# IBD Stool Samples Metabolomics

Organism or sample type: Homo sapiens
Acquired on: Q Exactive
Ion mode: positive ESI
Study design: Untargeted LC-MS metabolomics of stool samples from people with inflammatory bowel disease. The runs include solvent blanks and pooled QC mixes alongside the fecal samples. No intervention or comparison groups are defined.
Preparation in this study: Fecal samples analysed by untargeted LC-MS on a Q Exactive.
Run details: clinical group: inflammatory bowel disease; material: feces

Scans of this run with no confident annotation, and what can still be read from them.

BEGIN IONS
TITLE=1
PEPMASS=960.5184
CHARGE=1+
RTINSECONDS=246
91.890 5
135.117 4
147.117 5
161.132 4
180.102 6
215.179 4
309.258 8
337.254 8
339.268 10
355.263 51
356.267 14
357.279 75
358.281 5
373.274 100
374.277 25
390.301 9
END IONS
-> Ion formula probably C47H78NO19+. (p = 0.56).
Annotated peaks: 135.117 C10H15+ | 147.117 C11H15+ | 161.132 C12H17+ | 180.102 C10H14NO2+ | 215.179 C16H23+ | 309.258 C23H33+ | 337.254 C24H33O+ | 339.268 C24H35O+ | 355.263 C24H35O2+ | 357.279 C24H37O2+ | 373.274 C24H37O3+ | 390.301 C24H40NO3+

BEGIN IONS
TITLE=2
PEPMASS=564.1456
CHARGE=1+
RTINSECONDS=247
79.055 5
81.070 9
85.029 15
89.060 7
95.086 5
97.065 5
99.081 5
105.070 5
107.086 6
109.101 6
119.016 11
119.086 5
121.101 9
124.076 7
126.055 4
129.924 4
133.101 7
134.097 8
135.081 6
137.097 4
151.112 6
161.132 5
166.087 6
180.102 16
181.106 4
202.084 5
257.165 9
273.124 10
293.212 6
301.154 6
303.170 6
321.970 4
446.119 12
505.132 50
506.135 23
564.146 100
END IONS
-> By mass alone: 166.087 C9H12NO2+, 151.112 C10H15O+, 137.097 C9H13O+, 135.081 C9H11O+, 134.097 C9H12N+, 133.101 C10H13+, 126.055 C6H8NO2+, 124.076 C7H10NO+, 121.101 C9H13+, 119.086 C9H11+, 109.101 C8H13+, 107.086 C8H11+, 105.070 C8H9+, 99.081 C6H11O+, 97.065 C6H9O+, 95.086 C7H11+, 89.060 C4H9O2+, 85.029 C4H5O2+, 81.070 C6H9+, 79.055 C6H7+. Formula: undetermined. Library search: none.

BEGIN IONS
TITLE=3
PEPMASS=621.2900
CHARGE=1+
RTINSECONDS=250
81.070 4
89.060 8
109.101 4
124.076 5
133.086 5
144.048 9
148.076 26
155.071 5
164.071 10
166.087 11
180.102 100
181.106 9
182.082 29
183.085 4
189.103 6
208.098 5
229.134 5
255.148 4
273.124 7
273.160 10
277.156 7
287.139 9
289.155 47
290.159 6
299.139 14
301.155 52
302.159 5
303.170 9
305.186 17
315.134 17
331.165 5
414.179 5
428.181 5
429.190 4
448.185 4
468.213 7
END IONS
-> Ion formula probably C33H41N4O8+. A better scan would help confirm this. (p = 0.66).
Annotated peaks: 81.070 C6H9+ | 109.101 C8H13+ | 124.076 C7H10NO+ | 148.076 C9H10NO+ | 155.071 C8H11O3+ | 164.071 C9H10NO2+ | 166.087 C9H12NO2+ | 180.102 C10H14NO2+ | 182.082 C9H12NO3+ | 189.103 C11H13N2O+ | 208.098 C11H14NO3+ | 229.134 C14H17N2O+ | 273.124 C15H17N2O3+ | 273.160 C16H21N2O2+ | 277.156 C15H21N2O3+ | 287.139 C16H19N2O3+ | 289.155 C16H21N2O3+ | 299.139 C17H19N2O3+ | 301.155 C17H21N2O3+ | 303.170 C17H23N2O3+ | 305.186 C17H25N2O3+ | 315.134 C17H19N2O4+ | 331.165 C18H23N2O4+ | 428.181 C22H26N3O6+ loss of C11H15NO2 | 468.213 C25H30N3O6+ loss of C8H11NO2

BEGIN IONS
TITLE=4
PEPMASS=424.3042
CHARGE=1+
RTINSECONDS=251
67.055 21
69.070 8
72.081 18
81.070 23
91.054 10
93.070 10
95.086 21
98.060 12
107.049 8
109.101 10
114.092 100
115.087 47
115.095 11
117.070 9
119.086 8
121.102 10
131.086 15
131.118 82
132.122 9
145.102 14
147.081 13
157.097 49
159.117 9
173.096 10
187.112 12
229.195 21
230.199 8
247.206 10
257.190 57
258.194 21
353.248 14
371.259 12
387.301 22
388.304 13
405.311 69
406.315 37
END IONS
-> Ion formula probably C24H42NO5+. A better scan would help confirm this. Much of the strong signal is not assigned to this ion.

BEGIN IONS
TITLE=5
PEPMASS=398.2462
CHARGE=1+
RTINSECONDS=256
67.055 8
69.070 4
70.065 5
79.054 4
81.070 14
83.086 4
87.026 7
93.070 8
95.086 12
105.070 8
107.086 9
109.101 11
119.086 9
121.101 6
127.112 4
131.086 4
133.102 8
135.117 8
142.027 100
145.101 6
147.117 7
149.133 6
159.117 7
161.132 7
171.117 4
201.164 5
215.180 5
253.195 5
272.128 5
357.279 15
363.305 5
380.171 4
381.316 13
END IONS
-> By mass alone: 161.132 C12H17+, 159.117 C12H15+, 149.133 C11H17+, 147.117 C11H15+, 145.101 C11H13+, 135.117 C10H15+, 133.102 C10H13+, 121.101 C9H13+, 119.086 C9H11+, 109.101 C8H13+, 107.086 C8H11+, 105.070 C8H9+, 95.086 C7H11+, 93.070 C7H9+, 81.070 C6H9+, 67.055 C5H7+. Tentative formulas, best first: C21H37NO4P+ 0.46. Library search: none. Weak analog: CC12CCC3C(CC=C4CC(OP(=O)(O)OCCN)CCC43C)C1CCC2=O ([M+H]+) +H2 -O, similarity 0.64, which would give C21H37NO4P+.

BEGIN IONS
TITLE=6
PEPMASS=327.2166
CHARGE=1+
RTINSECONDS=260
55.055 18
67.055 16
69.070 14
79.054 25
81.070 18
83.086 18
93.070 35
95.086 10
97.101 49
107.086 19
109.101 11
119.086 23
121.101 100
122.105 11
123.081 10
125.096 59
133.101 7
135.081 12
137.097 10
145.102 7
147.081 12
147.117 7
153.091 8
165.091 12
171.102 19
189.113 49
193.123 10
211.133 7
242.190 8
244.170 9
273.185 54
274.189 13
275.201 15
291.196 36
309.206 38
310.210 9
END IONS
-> Ion formula probably C18H31O5+. A better scan would help confirm this. (p = 0.73).
Annotated peaks: 55.055 C4H7+ | 67.055 C5H7+ | 69.070 C5H9+ | 79.054 C6H7+ | 81.070 C6H9+ | 83.086 C6H11+ | 93.070 C7H9+ | 95.086 C7H11+ | 97.101 C7H13+ | 107.086 C8H11+ | 109.101 C8H13+ | 119.086 C9H11+ | 121.101 C9H13+ | 123.081 C8H11O+ | 125.096 C8H13O+ | 133.101 C10H13+ loss of C8H18O5 | 135.081 C9H11O+ loss of C9H20O4 | 137.097 C9H13O+ loss of C9H18O4 | 145.102 C11H13+ loss of C7H18O5 | 147.081 C10H11O+ loss of C8H20O4 | 147.117 C11H15+ loss of C7H16O5 | 153.091 C9H13O2+ loss of C9H18O3 | 165.091 C10H13O2+ loss of C8H18O3 | 171.102 C9H15O3+ loss of C9H16O2 | 189.113 C9H17O4+ loss of C9H14O | 193.123 C12H17O2+ loss of C6H14O3 | 211.133 C12H19O3+ loss of C6H12O2 | 273.185 C18H25O2+ loss of 3 H2O | 291.196 C18H27O3+ loss of 2 H2O | 309.206 C18H29O4+ loss of H2O

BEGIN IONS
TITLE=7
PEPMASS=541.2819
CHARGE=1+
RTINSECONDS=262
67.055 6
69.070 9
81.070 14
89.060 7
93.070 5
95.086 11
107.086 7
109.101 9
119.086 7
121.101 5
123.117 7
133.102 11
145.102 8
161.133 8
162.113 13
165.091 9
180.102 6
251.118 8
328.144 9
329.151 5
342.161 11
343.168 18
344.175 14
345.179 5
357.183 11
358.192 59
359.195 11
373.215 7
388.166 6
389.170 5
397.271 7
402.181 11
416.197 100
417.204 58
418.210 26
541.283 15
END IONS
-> By mass alone: 162.113 C7H16NO3+, 161.133 C12H17+, 145.102 C11H13+, 133.102 C10H13+, 123.117 C9H15+, 121.101 C9H13+, 119.086 C9H11+, 109.101 C8H13+, 107.086 C8H11+, 95.086 C7H11+, 93.070 C7H9+, 89.060 C4H9O2+, 81.070 C6H9+, 69.070 C5H9+, 67.055 C5H7+. Formula: undetermined. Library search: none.

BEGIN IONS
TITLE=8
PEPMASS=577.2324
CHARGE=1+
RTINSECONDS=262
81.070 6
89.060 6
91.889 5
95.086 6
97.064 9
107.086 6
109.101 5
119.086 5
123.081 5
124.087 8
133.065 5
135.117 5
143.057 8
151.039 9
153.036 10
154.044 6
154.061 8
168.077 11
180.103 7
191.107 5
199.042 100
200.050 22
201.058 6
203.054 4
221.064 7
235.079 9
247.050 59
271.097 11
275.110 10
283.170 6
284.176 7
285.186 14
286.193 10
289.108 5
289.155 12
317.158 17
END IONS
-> By mass alone: 168.077 C7H10N3O2+, 154.061 C6H8N3O2+, 124.087 C6H10N3+, 123.081 C8H11O+, 119.086 C9H11+, 107.086 C8H11+, 95.086 C7H11+, 89.060 C4H9O2+, 81.070 C6H9+. Formula: undetermined. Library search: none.
